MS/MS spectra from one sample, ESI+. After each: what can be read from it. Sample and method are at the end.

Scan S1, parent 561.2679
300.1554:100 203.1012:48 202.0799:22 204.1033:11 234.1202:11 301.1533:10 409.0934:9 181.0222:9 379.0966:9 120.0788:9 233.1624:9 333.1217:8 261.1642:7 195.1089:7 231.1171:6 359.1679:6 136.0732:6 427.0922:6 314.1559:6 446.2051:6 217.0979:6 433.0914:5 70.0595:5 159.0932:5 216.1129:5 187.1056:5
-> Likely formula C26H36N6O8 ([M+H]+, ion C26H37N6O8+). Likely class: Polypeptides. This scan alone may not settle the call. Estimated probability 0.93. Eluted at 3.0 min.
Possible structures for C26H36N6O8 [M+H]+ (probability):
  NC(=O)CC(N)C(=O)NC(Cc1ccccc1)C(=O)N1CCCC1C(=O)N1CCCC1C(=O)NC(CO)C(=O)O (in silico), p=0.20
  something else, p=0.80
Assigned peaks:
  120.0788 C8H10N+
  136.0732 C8H10NO+
  181.0222 C7H5N2O4+
  187.1056 C8H15N2O3+
  202.0799 C7H12N3O4+
  217.0979 C17H13+
  233.1624 C14H21N2O+
  234.1202 C12H16N3O2+
  333.1217 C13H21N2O8+
  379.0966 C14H15N6O7+ (C12H22O lost)

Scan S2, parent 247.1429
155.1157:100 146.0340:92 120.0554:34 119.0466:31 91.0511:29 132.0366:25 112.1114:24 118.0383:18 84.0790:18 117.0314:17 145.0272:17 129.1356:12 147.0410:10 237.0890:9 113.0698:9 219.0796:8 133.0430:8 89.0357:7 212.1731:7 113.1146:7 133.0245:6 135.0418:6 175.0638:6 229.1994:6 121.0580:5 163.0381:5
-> Formula candidates: C14H19N2O2+ 0.69. Assuming C14H19N2O2+: fragment formulas: 155.1157 C8H15N2O+, 147.0410 C9H7O2+, 145.0272 C9H5O2+, 135.0418 C8H7O2+, 119.0466 C8H7O+, 117.0314 C8H5O+, 113.0698 C5H9N2O+, 112.1114 C7H14N+, 91.0511 C2H7N2O2+, 84.0790 C5H10N+. Eluted at 3.0 min.

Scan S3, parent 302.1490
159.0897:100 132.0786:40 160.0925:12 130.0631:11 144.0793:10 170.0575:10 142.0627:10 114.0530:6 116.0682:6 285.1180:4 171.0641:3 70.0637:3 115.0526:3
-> Likely trp-pro, NC(Cc1c[nH]c2ccccc12)C(=O)N1CCCC1C(=O)O or a close isomer (C16H19N3O3, [M+H]+). Likely class: Carboxylic acids and derivatives. Estimated probability 0.85. Eluted at 2.7 min.
Possible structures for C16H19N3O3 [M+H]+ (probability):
  trp-pro, NC(Cc1c[nH]c2ccccc12)C(=O)N1CCCC1C(=O)O, p=0.85
  something else, p=0.15
Assigned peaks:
  114.0530 C5H8NO2+ (C11H12N2O lost)
  116.0682 C5H10NO2+ (C11H10N2O lost)
  130.0631 C9H8N+ (C7H12N2O3 lost)
  132.0786 C9H10N+ (C7H10N2O3 lost)
  142.0627 C10H8N+ (C6H12N2O3 lost)
  144.0793 C10H10N+ (C6H10N2O3 lost)
  159.0897 C10H11N2+ (C6H9NO3 lost)
  170.0575 C11H8NO+ (C5H12N2O2 lost)

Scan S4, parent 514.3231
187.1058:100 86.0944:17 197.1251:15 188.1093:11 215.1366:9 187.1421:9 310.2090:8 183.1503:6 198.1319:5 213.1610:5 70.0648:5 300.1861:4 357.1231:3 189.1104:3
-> Best ion formula, uncertain: C24H44N5O7+. Estimated probability 0.67. Eluted at 3.2 min.
Assigned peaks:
  70.0648 C4H8N+
  86.0944 C5H12N+
  187.1058 C8H15N2O3+
  187.1421 C9H19N2O2+
  197.1251 C10H17N2O2+
  198.1319 C8H16N5O+
  213.1610 C16H21+
  215.1366 C10H19N2O3+
  310.2090 C16H28N3O3+

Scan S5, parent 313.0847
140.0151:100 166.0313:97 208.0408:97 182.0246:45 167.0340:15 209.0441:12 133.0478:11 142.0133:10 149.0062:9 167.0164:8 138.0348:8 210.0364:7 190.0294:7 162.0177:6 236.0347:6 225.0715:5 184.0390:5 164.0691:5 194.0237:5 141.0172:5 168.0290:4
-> Likely Acetaminophen mercapturate, CC(=O)Nc1ccc(O)c(SCC(NC(C)=O)C(=O)O)c1 (C13H16N2O5S, [M+H]+). Likely class: Carboxylic acids and derivatives. Estimated probability 0.79. Eluted at 1.5 min.
Possible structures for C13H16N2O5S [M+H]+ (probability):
  Acetaminophen mercapturate, CC(=O)Nc1ccc(O)c(SCC(NC(C)=O)C(=O)O)c1, p=0.79
  something else, p=0.21
Assigned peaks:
  133.0478 C5H9O4+ (C8H8N2OS lost)
  138.0348 C7H8NS+ (C6H9NO5 lost)
  140.0151 C6H6NOS+ (C7H11NO4 lost)
  142.0133 C5H4NO4+ (C8H13NOS lost)
  164.0691 C9H10NO2+ (C4H7NO3S lost)
  166.0313 C8H8NOS+ (C5H9NO4 lost)
  182.0246 C8H8NO2S+ (C5H9NO3 lost)
  190.0294 C10H8NOS+ (C3H9NO4 lost)
  208.0408 C10H10NO2S+ (C3H7NO3 lost)
  210.0364 C9H8NO5+ (C4H9NS lost)
  225.0715 C11H13O5+ (C2H4N2S lost)
  236.0347 C11H10NO3S+ (C2H7NO2 lost)

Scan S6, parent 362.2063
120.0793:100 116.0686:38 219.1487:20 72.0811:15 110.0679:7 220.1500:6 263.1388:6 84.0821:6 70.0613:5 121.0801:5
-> Tentatively Val-Phe-Pro, CC(C)C(N)C(=O)NC(Cc1ccccc1)C(=O)N1CCCC1C(=O)O or a related isomer (C19H27N3O4, [M+H]+). Likely class: Carboxylic acids and derivatives. Estimated probability 0.50. Eluted at 2.8 min.
Possible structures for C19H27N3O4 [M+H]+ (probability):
  Val-Phe-Pro, CC(C)C(N)C(=O)NC(Cc1ccccc1)C(=O)N1CCCC1C(=O)O, p=0.43
  something else, p=0.57
Assigned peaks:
  72.0811 C4H10N+
  116.0686 C5H10NO2+
  120.0793 C8H10N+
  219.1487 C13H19N2O+ (C6H9NO3 lost)

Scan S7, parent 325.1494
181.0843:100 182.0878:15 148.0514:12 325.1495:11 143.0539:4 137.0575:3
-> Likely formula C14H20N4O5 ([M+H]+, ion C14H21N4O5+). Estimated probability 0.72. Eluted at 2.2 min.
Assigned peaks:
  181.0843 C10H13O3+ (C4H8N4O2 lost)
  325.1495 precursor

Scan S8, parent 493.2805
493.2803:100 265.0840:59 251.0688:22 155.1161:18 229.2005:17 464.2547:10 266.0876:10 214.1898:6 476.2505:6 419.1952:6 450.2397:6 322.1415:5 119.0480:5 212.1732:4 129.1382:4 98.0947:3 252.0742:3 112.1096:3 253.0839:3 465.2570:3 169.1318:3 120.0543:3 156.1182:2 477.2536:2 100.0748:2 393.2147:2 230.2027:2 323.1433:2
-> Tentatively O=C1C2c3cc(ccc3OC2c2ccc(O)cc2)C2CC(O)=NCCCN1CCCCNCCCN2 or a related isomer (C28H36N4O4, [M+H]+). Estimated probability 0.51. Eluted at 3.0 min.
Possible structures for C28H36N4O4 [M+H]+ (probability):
  O=C1C2c3cc(ccc3OC2c2ccc(O)cc2)C2CC(O)=NCCCN1CCCCNCCCN2, p=0.35
  O=C1CC2NCCCNCCCCN(CCCN1)C(=O)C=Cc1ccc(O)c(c1)Oc1ccc2cc1, p=0.12
  O=C1CC2NCCCNCCCCN(CCCN1)C(=O)C1c3c(cccc32)OC1c1ccc(O)cc1, p=0.11
  O=C1CC2NCCCCNCCCN(CCCN1)C(=O)C1c3cc2ccc3OC1c1ccc(O)cc1, p=0.06
  something else, p=0.36
Assigned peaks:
  98.0947 C6H12N+
  112.1096 C7H14N+
  119.0480 C8H7O+
  120.0543 C6H6N3+
  129.1382 C7H17N2+
  155.1161 C8H15N2O+
  169.1318 C9H17N2O+
  212.1732 C11H22N3O+
  214.1898 C11H24N3O+
  229.2005 C11H25N4O+
  251.0688 C16H11O3+
  253.0839 C16H13O3+
  265.0840 C17H13O3+
  322.1415 C20H20NO3+ (C8H17N3O lost)
  419.1952 C25H27N2O4+ (C3H10N2 lost)
  464.2547 C27H34N3O4+ (CH3N lost)
  476.2505 C28H34N3O4+ (NH3 lost)
  493.2803 precursor

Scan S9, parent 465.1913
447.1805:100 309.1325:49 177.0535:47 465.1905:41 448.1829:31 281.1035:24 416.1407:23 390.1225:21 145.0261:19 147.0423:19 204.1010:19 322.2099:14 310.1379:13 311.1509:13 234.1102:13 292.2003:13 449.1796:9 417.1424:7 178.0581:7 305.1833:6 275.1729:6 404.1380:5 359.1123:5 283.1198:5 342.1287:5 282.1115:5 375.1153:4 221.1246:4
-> Formula candidates: C22H27F2N4O5+ 0.20. Precursor loses H2O to 447.1805. Eluted at 3.3 min.

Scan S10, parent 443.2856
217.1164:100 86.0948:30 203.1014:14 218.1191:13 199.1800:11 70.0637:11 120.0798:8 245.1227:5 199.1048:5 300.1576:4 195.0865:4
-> Likely formula C21H38N4O6 ([M+H]+, ion C21H39N4O6+). Estimated probability 0.77. Eluted at 2.5 min.
Assigned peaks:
  70.0637 C4H8N+
  86.0948 C5H12N+
  120.0798 C8H10N+
  199.1048 C9H15N2O3+
  199.1800 C11H23N2O+
  203.1014 C8H15N2O4+
  217.1164 C9H17N2O4+
  245.1227 C9H17N4O4+ (C12H22O2 lost)
  300.1576 C18H22NO3+ (C3H17N3O3 lost)

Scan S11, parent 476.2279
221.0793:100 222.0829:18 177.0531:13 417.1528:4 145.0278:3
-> Best ion formula, uncertain: C25H34NO8+. Estimated probability 0.62. Eluted at 2.9 min.
Assigned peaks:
  177.0531 C10H9O3+
  221.0793 C12H13O4+
  417.1528 C22H25O8+ (C3H9N lost)

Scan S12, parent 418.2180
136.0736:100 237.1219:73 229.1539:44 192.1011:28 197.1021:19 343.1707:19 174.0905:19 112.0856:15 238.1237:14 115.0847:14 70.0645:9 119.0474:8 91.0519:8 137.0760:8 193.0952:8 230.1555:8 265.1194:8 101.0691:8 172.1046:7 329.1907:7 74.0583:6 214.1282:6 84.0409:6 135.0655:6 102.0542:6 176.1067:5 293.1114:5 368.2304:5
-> Low-mass fragments fit 115.0847 C5H11N2O+, 102.0542 C4H8NO2+, 101.0691 C4H9N2O+, 74.0583 C3H8NO+, 70.0645 C4H8N+. Eluted at 2.5 min.

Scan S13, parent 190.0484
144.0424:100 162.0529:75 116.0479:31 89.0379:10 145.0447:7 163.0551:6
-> Likely Kynurenic acid, O=C(O)c1cc(=O)c2ccccc2[nH]1 (C10H7NO3, [M+H]+). Likely class: Quinolines and derivatives. Estimated probability 0.77. Eluted at 1.2 min.
Possible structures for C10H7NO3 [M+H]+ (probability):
  Kynurenic acid, O=C(O)c1cc(=O)c2ccccc2[nH]1, p=0.77
  8-hydroxy-2-quinolinecarboxylic acid, O=C(O)c1ccc2cccc(O)c2n1, p=0.05
  something else, p=0.18
Assigned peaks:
  89.0379 C7H5+ (C3H3NO3 lost)
  116.0479 C8H6N+ (C2H2O3 lost)
  144.0424 C9H6NO+ (CH2O2 lost)
  162.0529 C9H8NO2+ (CO lost)

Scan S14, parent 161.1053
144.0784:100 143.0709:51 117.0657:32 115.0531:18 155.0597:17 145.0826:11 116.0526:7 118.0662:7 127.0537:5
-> Likely Tryptamine, NCCc1c[nH]c2ccccc12 (C10H12N2, [M+H]+). Likely class: Indoles and derivatives. This scan alone may not settle the call. Estimated probability 0.74. Eluted at 1.2 min.
Possible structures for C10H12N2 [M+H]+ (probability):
  Tryptamine, NCCc1c[nH]c2ccccc12, p=0.74
  something else, p=0.26
Assigned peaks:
  115.0531 C9H7+ (CH6N2 lost)
  144.0784 C10H10N+ (NH3 lost)

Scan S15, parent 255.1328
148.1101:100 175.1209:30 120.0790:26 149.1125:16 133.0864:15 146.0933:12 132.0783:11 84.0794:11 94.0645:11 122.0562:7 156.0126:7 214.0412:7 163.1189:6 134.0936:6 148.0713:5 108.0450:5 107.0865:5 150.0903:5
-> Likely formula C12H18N2O4 ([M+H]+, ion C12H19N2O4+). Estimated probability 0.89. Eluted at 0.7 min.
Possible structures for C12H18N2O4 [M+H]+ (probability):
  pyrraline, NC(CCCCn1c(C=O)ccc1CO)C(=O)O, p=0.30
  something else, p=0.70
Assigned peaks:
  84.0794 C5H10N+ (C7H9NO4 lost)
  94.0645 C6H8N+ (C6H11NO4 lost)
  108.0450 C6H6NO+ (C6H13NO3 lost)
  120.0790 C8H10N+ (C4H9NO4 lost)
  132.0783 C9H10N+ (C3H9NO4 lost)
  134.0936 C9H12N+ (C3H7NO4 lost)
  146.0933 C10H12N+ (C2H7NO4 lost)
  148.1101 C10H14N+ (C2H5NO4 lost)
  150.0903 C9H12NO+ (C3H7NO3 lost)
  175.1209 C11H15N2+ (CH4O4 lost)

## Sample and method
Sample origin: Homo sapiens
Mass spectrometer: maXis
Preparation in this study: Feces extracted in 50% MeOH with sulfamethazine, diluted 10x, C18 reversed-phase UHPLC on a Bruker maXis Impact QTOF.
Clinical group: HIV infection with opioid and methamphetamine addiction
Treatment: no buffer
Material: feces
Extract: 50% methanol
Method: C18 RP-UHPLC, Bruker maXis Impact
Study: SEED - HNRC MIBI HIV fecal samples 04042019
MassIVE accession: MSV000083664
